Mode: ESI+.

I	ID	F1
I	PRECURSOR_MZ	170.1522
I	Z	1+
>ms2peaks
170.1524 (100%) C10H20NO+ (precursor), 83.0485 (16%) C5H7O+, 146.9599 (6%), 128.9493 (5%), 100.0747 (4%) C5H10NO+, 128.1422 (3%) C8H18N+
97.0638 (3%) C6H9O+, 86.0595 (2%) C4H8NO+, 114.0901 (2%) C6H12NO+, 125.0698 (2%), 128.0699 (1%), 92.0487 (1%)
128.0803 (1%), 83.0849 (1%) C6H11+
Call: Likely formula C10H19NO ([M+H]+, ion C10H20NO+). (p = 0.89). Observed at 210 s.
Possible structures for C10H19NO [M+H]+ (probability): 3-methyl-N-(3-methylbutyl)but-2-enamide, CC(C)=CC(=O)NCCC(C)C (7%); CCC(C)CNC(=O)C=C(C)C (in silico) (3%); other (90%)

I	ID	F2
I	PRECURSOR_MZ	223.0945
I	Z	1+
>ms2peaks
149.0220 (100%) C8H5O3+, 181.1316 (10%), 223.0964 (8%) C12H15O4+ (precursor), 177.0719 (7%), 135.0792 (6%) C9H11O+, 163.0560 (5%)
180.0418 (5%), 165.1258 (4%), 147.1158 (4%), 167.1163 (4%), 121.1002 (4%), 182.1062 (4%)
95.0848 (3%), 205.1569 (3%)
Call: Tentatively Monobutyl phthalate, CCCCOC(=O)c1ccccc1C(=O)O (C12H14O4, [M+H]+). This scan alone may not settle the call. (p = 0.54). Observed at 218 s.
Possible structures for C12H14O4 [M+H]+ (probability): Monobutyl phthalate, CCCCOC(=O)c1ccccc1C(=O)O (54%); Diethyl phthalate, CCOC(=O)c1ccccc1C(=O)OCC (16%); other (30%)

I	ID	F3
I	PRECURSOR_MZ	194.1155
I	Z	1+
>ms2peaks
194.1155 (100%) C11H16NO2+ (precursor), 135.0428 (53%) C8H7O2+, 109.0638 (42%) C7H9O+, 138.0900 (7%) C8H12NO+, 124.0744 (5%) C7H10NO+, 110.0587 (4%) C6H8NO+
152.1056 (4%) C9H14NO+, 152.0693 (3%) C8H10NO2+, 107.0478 (3%) C7H7O+, 81.0693 (3%) C6H9+, 166.0846 (2%) C9H12NO2+, 151.1100 (1%)
149.0584 (1%), 95.0847 (1%)
Call: Likely formula C11H15NO2 ([M+H]+, ion C11H16NO2+). (p = 0.84). Observed at 222 s.

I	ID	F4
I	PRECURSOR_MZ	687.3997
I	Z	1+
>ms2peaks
86.0957 (100%) C5H12N+, 574.3135 (66%) C27H45N5NaO7+, 120.0796 (32%) C8H10N+, 475.2484 (23%), 673.8507 (17%), 136.0742 (16%) C8H10NO+
129.1014 (16%) C6H13N2O+, 554.2536 (15%), 110.0205 (14%) C3H5NNaO2+, 264.1342 (14%) C16H19NNaO+, 112.1208 (12%)
Call: Likely formula C33H56N6O8 ([M+Na]+, ion C33H56N6NaO8+). This scan alone may not settle the call. (p = 0.87). Observed at 201 s.

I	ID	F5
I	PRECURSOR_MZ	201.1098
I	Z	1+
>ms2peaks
141.0897 (100%) C8H13O2+, 85.0641 (49%) C5H9O+, 109.0638 (39%) C7H9O+, 81.0693 (34%) C6H9+, 169.0844 (22%) C9H13O3+, 201.1105 (14%) C10H17O4+ (precursor)
113.0950 (9%) C7H13O+, 79.0538 (4%) C6H7+, 166.0758 (4%), 99.0797 (3%)
Call: Likely formula C10H16O4 ([M+H]+, ion C10H17O4+). (p = 0.76). Observed at 206 s.
Possible structures for C10H16O4 [M+H]+ (probability): dimethyl cyclohexanedicarboxylate, COC(=O)C1CCC(C(=O)OC)CC1 (6%); dimethyl (E)-2,5-dimethylhex-2-enedioate, COC(=O)C(C)=CCC(C)C(=O)OC (5%); other (89%)

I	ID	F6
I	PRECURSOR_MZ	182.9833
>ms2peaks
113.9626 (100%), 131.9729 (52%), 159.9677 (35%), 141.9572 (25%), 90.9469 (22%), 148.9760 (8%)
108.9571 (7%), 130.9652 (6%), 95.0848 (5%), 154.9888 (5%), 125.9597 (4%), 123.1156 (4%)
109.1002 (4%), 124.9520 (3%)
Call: Likely inorganic or metal-containing ion. (p = 0.80). Observed at 216 s.

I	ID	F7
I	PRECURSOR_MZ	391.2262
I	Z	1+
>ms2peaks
177.0867 (100%) C7H9N6+, 207.0971 (65%) C8H11N6O+, 149.0221 (29%) C8H5O3+, 283.1486 (27%), 301.1593 (5%) C11H21N6O4+, 253.1390 (4%)
167.0325 (3%), 86.0958 (2%)
Call: Likely Hexa(methoxymethyl)melamine, COCN(COC)c1nc(N(COC)COC)nc(N(COC)COC)n1 (C15H30N6O6, [M+H]+). (p = 0.79). Observed at 198 s.
Possible structures for C15H30N6O6 [M+H]+ (probability): Hexa(methoxymethyl)melamine, COCN(COC)c1nc(N(COC)COC)nc(N(COC)COC)n1 (79%); other (21%)

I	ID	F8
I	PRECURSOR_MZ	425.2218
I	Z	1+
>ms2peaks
425.2208 (100%) C19H34N2NaO7+ (precursor), 339.1865 (33%) C15H28N2NaO5+, 113.0586 (14%) C6H9O2+, 337.2083 (3%) C18H29N2O4+, 381.2339 (2%) C18H34N2NaO5+, 99.0431 (2%) C5H7O2+
86.0954 (1%) C5H12N+, 90.9762 (1%), 102.0904 (1%) C5H12NO+, 164.9909 (1%), 193.0617 (1%), 221.8884 (1%)
120.8368 (1%), 87.1240 (1%)
Call: Likely formula C19H34N2O7 ([M+Na]+, ion C19H34N2NaO7+). (p = 0.86). Observed at 225 s.
Possible structures for C19H34N2O7 [M+Na]+ (probability): C=C(C)C(=O)OCCOC(=O)NCC(C)(C)CC(C)CCNC(=O)OCCO (11%); C=C(C)C(=O)OCCOC(=O)NCCC(C)CC(C)(C)CNC(=O)OCCO (9%); C=C(C)C(=O)OCCOC(=O)NCC(C)CC(C)(C)CCNC(=O)OCCO (in silico) (7%); C=C(C)C(=O)OCCOC(=O)NCCC(C)(C)CC(C)CNC(=O)OCCO (in silico) (6%); other (67%)

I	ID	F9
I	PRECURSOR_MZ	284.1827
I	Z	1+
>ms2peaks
163.0738 (100%), 163.1102 (87%) C11H15O+, 209.1156 (35%) C12H17O3+, 203.1156 (34%), 130.0642 (29%) C9H8N+, 105.0329 (26%) C7H5O+
86.0958 (26%) C5H12N+, 105.0690 (23%) C8H9+, 119.0849 (23%) C9H11+, 108.0799 (22%) C7H10N+, 94.0639 (22%) C6H8N+, 91.0535 (22%) C7H7+
249.1451 (20%), 164.1055 (20%) C10H14NO+
Call: Ion formula C15H26NO4+; adduct and structure open. This scan alone may not settle the call. (p = 0.91). Observed at 210 s.

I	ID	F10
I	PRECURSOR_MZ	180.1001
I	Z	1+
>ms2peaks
180.1002 (100%) C10H14NO2+ (precursor), 152.0692 (99%) C8H10NO2+, 137.0458 (34%) C7H7NO2+•, 165.0769 (28%) C9H11NO2+•, 120.0432 (7%) C7H6NO+, 108.0798 (3%)
Call: Tentatively ethyl 4-(methylamino)benzoate, CCOC(=O)c1ccc(NC)cc1 (C10H13NO2, [M+H]+). (p = 0.54). Observed at 218 s.
Possible structures for C10H13NO2 [M+H]+ (probability): ethyl 4-(methylamino)benzoate, CCOC(=O)c1ccc(NC)cc1 (54%); other (46%)

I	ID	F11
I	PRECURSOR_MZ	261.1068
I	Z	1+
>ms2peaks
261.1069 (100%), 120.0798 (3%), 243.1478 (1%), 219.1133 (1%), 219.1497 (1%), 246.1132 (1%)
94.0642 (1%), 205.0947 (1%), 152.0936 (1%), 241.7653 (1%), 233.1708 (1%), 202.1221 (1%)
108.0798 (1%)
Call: Small ions: 94.0642 C6H8N+. Observed at 205 s.

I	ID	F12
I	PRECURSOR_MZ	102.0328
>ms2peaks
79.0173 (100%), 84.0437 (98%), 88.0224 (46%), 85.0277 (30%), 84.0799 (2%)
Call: No confident match or formula. Observed at 205 s.

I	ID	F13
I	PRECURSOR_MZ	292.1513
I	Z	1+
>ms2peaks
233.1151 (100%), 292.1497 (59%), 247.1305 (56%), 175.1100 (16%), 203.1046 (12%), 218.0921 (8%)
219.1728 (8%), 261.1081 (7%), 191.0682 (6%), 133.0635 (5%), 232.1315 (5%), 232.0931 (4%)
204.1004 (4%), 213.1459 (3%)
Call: Mass differences fit CH3NO to 247.1305. Formula candidates: C16H22NO4+ (score 0.73, explains 79%). Under C16H22NO4+: peaks explained: 247.1305 C15H19O3+, 233.1151 C14H17O3+, 232.1315 C14H18NO2+, 203.1046 C13H15O2+, 191.0682 C11H11O3+, 175.1100 C12H15O+, 133.0635 C9H9O+. Observed at 203 s.

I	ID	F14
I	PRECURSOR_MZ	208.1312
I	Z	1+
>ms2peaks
120.0797 (100%) C8H10N+, 208.1309 (15%) C12H18NO2+ (precursor), 84.9590 (13%), 143.9955 (7%), 102.9693 (4%), 125.9851 (2%)
120.9796 (2%)
Call: Best ion formula, uncertain: C12H18NO2+. (p = 0.81). Observed at 200 s.

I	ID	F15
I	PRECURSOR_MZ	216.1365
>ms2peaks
216.1369 (100%) C14H18NO+ (precursor), 91.0534 (16%) C7H7+, 105.0690 (13%) C8H9+, 174.0899 (7%) C11H12NO+, 125.0826 (6%), 121.1003 (5%) C9H13+
188.1411 (4%) C13H18N+, 119.0674 (4%), 160.0745 (4%) C10H10NO+, 124.0746 (4%) C7H10NO+, 157.0998 (4%) C12H13+, 175.1217 (4%)
138.0901 (4%) C8H12NO+, 118.0641 (3%) C8H8N+
Call: Likely formula C14H17NO ([M+H]+, ion C14H18NO+). (p = 0.80). Observed at 219 s.

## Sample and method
Species: Homo sapiens
Instrument: Q Exactive
Extract: methanol-water (1:1)
Clinical group: no disease reported
Material: tooth powder
Method: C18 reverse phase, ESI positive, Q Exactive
Data set: phase2 1000 teeth
Tags: Teeth, Stains
